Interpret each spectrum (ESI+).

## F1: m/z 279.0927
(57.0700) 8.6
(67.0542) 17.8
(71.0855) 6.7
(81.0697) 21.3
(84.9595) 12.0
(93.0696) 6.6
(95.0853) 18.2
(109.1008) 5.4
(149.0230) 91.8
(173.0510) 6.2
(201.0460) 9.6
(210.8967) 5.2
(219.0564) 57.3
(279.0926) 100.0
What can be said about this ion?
Ion formula probably C18H16OP+. tR 6.2 min.

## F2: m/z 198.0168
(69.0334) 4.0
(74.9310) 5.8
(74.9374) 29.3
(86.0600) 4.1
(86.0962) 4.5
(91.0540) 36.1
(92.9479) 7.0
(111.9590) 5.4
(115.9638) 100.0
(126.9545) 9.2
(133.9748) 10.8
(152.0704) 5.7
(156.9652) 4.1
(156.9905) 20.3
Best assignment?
Reads as inorganic or metal-containing ion. A better scan would help confirm this. (p = 0.78). tR 5.8 min.

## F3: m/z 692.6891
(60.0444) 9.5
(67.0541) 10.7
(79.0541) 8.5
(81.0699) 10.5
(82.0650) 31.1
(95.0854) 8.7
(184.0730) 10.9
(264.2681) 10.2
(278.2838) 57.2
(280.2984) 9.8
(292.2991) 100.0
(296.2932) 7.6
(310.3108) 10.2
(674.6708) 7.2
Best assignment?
Tentatively the lipid Cer 45:1;O2 (C45H89NO3, [M+H]+). (p = 0.55). tR 5.4 min.
Peak formulas, by exact mass: m/z 310.3108 C20H40NO+; m/z 296.2932 C19H38NO+; m/z 292.2991 C20H38N+; m/z 280.2984 C19H38N+; m/z 278.2838 C19H36N+; m/z 264.2681 C18H34N+; m/z 95.0854 C7H11+; m/z 82.0650 C5H8N+; m/z 81.0699 C6H9+; m/z 79.0541 C6H7+; m/z 67.0541 C5H7+; m/z 60.0444 C2H6NO+

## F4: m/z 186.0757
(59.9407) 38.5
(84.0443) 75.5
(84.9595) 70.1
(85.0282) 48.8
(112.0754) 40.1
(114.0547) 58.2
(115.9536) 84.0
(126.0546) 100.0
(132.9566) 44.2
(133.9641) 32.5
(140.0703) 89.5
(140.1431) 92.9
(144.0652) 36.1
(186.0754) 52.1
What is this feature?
Ion formula C8H12NO4+; adduct and structure open. tR 5.9 min.

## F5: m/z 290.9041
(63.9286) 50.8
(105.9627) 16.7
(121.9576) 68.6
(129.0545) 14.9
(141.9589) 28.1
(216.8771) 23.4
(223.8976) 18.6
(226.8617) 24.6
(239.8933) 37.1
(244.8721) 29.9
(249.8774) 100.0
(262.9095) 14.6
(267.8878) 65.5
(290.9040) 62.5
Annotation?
Reads as inorganic or metal-containing ion. (p = 0.80). tR 5.8 min.

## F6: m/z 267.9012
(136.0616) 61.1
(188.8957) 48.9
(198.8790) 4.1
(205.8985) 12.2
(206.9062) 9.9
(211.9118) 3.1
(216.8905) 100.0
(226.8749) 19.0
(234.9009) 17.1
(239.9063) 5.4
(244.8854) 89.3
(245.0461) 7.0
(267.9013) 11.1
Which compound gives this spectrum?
Reads as inorganic or metal-containing ion. (p = 0.80). tR 6.5 min.

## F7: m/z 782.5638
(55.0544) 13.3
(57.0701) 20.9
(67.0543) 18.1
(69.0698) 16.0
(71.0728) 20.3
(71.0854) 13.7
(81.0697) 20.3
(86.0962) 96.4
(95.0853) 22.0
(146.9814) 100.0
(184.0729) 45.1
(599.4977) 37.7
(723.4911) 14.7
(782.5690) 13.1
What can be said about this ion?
Likely formula C42H82NO8P ([M+Na]+, ion C42H82NNaO8P+). Likely class: Glycerophospholipids. (p = 0.72). tR 5.5 min.
Peak formulas, by exact mass: m/z 782.5690 C42H82NNaO8P+ (precursor); m/z 723.4911 C39H73NaO8P+; m/z 599.4977 C37H68NaO4+; m/z 146.9814 C2H5NaO4P+; m/z 95.0853 C7H11+; m/z 86.0962 C5H12N+; m/z 81.0697 C6H9+; m/z 71.0854 C5H11+; m/z 69.0698 C5H9+; m/z 67.0543 C5H7+; m/z 57.0701 C4H9+; m/z 55.0544 C4H7+

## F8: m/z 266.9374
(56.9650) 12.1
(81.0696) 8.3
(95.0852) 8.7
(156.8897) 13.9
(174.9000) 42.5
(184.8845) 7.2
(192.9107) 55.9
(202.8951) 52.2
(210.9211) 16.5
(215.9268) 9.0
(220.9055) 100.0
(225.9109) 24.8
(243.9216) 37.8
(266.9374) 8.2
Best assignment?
Reads as inorganic or metal-containing ion. (p = 0.80). tR 6.1 min.

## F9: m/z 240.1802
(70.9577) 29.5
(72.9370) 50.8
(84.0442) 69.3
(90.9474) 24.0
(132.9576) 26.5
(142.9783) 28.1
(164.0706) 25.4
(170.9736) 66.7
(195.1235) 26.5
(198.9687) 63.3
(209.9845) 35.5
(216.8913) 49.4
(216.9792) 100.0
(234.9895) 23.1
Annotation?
Precursor loses C2H7N to 195.1235. No formula scored well. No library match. tR 6.9 min.

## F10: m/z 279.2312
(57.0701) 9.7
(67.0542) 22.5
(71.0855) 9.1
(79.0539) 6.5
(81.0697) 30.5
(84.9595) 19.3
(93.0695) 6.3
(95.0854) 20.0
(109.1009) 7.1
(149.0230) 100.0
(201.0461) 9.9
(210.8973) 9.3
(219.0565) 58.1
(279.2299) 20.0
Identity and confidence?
Ion formula C18H31O2+; adduct and structure open. tR 6.0 min.

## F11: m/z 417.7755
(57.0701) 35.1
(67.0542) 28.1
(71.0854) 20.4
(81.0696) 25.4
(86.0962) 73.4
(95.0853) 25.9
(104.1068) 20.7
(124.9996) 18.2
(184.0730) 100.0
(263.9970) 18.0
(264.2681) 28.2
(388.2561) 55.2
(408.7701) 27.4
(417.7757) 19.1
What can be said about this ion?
Small ions: 104.1068 C5H14NO+, 95.0853 C7H11+, 86.0962 C5H12N+, 81.0696 C6H9+, 71.0854 C5H11+, 67.0542 C5H7+, 57.0701 C4H9+. Possible markers: 104.1068 (choline). No formula scored well. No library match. tR 5.7 min.

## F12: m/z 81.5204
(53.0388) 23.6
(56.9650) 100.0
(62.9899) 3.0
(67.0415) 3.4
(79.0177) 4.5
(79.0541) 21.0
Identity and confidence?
No formula scored well. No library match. tR 6.9 min.

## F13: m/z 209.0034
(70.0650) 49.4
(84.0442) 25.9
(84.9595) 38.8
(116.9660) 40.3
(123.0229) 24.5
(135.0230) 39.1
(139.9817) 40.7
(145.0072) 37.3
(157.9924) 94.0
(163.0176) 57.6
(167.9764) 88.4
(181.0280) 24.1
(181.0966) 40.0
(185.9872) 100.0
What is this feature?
No formula scored well. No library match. tR 6.4 min.

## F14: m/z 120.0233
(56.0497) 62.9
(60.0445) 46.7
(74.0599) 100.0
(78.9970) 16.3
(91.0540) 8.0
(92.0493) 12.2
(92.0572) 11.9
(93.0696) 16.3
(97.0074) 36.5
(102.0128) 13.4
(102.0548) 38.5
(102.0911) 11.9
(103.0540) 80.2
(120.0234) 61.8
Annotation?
Precursor loses H2O to 102.0128. Small ions: 60.0445 C2H6NO+, 56.0497 C3H6N+. No formula scored well. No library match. tR 7.3 min.

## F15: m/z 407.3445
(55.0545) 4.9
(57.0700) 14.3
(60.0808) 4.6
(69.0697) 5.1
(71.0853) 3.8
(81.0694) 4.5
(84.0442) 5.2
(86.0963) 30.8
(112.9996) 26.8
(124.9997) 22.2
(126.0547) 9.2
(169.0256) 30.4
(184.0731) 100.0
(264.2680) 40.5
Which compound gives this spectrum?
Small ions: 126.0547 C6H8NO2+, 86.0963 C5H12N+, 84.0442 C4H6NO+, 69.0697 C5H9+, 57.0700 C4H9+. No formula scored well. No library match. tR 5.6 min.

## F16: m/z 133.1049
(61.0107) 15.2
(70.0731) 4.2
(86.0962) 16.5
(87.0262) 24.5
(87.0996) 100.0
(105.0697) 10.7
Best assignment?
Ion formula C6H14NO2+; adduct and structure open. What was isolated is the M+1 isotope of that ion. tR 6.1 min.

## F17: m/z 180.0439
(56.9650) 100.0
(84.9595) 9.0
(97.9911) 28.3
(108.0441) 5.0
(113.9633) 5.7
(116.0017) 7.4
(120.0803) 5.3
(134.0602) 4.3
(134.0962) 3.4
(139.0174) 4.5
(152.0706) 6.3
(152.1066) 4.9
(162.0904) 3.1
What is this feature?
Probably not a sample metabolite as such: calcium adduct ion, CaC6H10N3O+. (p = 0.77). tR 5.9 min.

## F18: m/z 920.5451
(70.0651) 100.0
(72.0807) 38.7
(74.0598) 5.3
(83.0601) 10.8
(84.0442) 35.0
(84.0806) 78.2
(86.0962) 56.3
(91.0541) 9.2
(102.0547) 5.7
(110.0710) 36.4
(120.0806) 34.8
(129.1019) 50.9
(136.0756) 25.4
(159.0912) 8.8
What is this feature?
Small ions: 159.0912 C10H11N2+, 136.0756 C8H10NO+, 129.1019 C6H13N2O+, 120.0806 C8H10N+, 110.0710 C5H8N3+, 102.0547 C4H8NO2+, 91.0541 C7H7+, 86.0962 C5H12N+, 84.0806 C5H10N+, 84.0442 C4H6NO+, 83.0601 C4H7N2+, 74.0598 C3H8NO+, 72.0807 C4H10N+, 70.0651 C4H8N+. Possible markers: 136.0756 (tyrosine immonium), 120.0806 (phenylalanine immonium), 110.0710 (histidine immonium). No formula scored well. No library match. tR 5.8 min.

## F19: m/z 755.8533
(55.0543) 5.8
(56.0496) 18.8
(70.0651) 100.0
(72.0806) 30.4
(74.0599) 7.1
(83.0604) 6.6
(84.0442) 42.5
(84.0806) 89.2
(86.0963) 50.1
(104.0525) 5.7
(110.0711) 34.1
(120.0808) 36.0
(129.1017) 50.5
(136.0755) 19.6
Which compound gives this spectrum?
Small ions: 136.0755 C8H10NO+, 129.1017 C6H13N2O+, 120.0808 C8H10N+, 110.0711 C5H8N3+, 86.0963 C5H12N+, 84.0806 C5H10N+, 84.0442 C4H6NO+, 83.0604 C4H7N2+, 74.0599 C3H8NO+, 72.0806 C4H10N+, 70.0651 C4H8N+, 56.0496 C3H6N+, 55.0543 C4H7+. Possible markers: 136.0755 (tyrosine immonium), 120.0808 (phenylalanine immonium), 110.0711 (histidine immonium). No formula scored well. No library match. tR 5.8 min.

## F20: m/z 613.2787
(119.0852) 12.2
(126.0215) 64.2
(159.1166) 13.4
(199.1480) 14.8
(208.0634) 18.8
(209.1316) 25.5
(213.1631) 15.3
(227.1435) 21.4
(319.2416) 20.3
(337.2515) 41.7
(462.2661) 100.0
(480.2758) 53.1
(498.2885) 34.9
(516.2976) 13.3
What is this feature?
Ion formula C26H49N2O10S2+; adduct and structure open. Likely class: Steroids and steroid derivatives. (p = 0.97). tR 6.0 min.
Peak formulas, by exact mass: m/z 516.2976 C26H46NO7S+; m/z 227.1435 C16H19O+; m/z 213.1631 C16H21+; m/z 208.0634 C7H14NO4S+; m/z 199.1480 C15H19+; m/z 159.1166 C12H15+; m/z 126.0215 C2H8NO3S+; m/z 119.0852 C9H11+

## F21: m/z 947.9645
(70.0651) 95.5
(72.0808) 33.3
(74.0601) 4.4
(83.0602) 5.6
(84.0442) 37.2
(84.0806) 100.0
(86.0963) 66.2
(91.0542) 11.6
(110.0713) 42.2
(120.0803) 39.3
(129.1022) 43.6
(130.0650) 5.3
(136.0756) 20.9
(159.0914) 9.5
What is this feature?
Small ions: 159.0914 C10H11N2+, 136.0756 C8H10NO+, 130.0650 C9H8N+, 129.1022 C6H13N2O+, 120.0803 C8H10N+, 110.0713 C5H8N3+, 91.0542 C7H7+, 86.0963 C5H12N+, 84.0806 C5H10N+, 84.0442 C4H6NO+, 83.0602 C4H7N2+, 72.0808 C4H10N+, 70.0651 C4H8N+. Possible markers: 136.0756 (tyrosine immonium), 120.0803 (phenylalanine immonium), 110.0713 (histidine immonium). No formula scored well. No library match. tR 5.9 min.

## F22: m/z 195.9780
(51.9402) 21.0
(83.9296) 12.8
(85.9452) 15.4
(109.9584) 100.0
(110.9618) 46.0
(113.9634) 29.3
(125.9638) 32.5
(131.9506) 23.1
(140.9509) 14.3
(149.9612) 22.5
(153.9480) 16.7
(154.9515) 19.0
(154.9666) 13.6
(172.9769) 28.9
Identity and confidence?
Reads as inorganic or metal-containing ion. (p = 0.65). tR 5.7 min.

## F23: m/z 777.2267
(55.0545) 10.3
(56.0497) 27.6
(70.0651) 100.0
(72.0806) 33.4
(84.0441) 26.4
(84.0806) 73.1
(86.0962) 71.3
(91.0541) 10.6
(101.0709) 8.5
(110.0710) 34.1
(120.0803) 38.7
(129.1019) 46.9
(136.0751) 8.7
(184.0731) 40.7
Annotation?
Small ions: 136.0751 C8H10NO+, 129.1019 C6H13N2O+, 120.0803 C8H10N+, 110.0710 C5H8N3+, 101.0709 C4H9N2O+, 91.0541 C7H7+, 86.0962 C5H12N+, 84.0806 C5H10N+, 84.0441 C4H6NO+, 72.0806 C4H10N+, 70.0651 C4H8N+, 56.0497 C3H6N+, 55.0545 C4H7+. Possible markers: 120.0803 (phenylalanine immonium), 110.0710 (histidine immonium), 84.0806 (lysine or pipecolate immonium). No formula scored well. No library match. tR 5.8 min.

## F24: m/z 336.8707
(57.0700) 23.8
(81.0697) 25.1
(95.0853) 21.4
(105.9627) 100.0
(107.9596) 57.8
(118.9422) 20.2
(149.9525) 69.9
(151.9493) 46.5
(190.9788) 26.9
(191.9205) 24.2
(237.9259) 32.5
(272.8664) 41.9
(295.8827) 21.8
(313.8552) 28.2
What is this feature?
Reads as inorganic or metal-containing ion. (p = 0.65). tR 5.7 min.

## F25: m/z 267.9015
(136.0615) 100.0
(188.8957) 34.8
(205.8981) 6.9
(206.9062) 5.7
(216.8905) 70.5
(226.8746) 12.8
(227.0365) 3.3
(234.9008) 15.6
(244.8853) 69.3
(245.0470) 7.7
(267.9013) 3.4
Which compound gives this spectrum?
Reads as inorganic or metal-containing ion. (p = 0.80). tR 7.0 min.

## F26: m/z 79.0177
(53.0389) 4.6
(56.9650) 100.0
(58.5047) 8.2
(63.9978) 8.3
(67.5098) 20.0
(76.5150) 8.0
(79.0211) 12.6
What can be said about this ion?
Ion formula C5H3O+; adduct and structure open. This ion alone may not settle the call. Much of the strong signal is not assigned to this ion. tR 6.7 min.

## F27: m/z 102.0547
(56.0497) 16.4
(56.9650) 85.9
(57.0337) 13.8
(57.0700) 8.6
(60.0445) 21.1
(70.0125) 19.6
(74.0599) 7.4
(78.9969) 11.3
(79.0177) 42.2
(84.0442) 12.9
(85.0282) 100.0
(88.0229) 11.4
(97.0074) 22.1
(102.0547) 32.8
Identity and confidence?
Ion formula probably C4H8NO2+. tR 7.5 min.

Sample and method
MS platform: Q Exactive
Run details: method: C8 reverse phase, positive ESI, Q Exactive Plus, ddMS2; run type: blank
Study: Mice GIMap Stomach Positive
Repository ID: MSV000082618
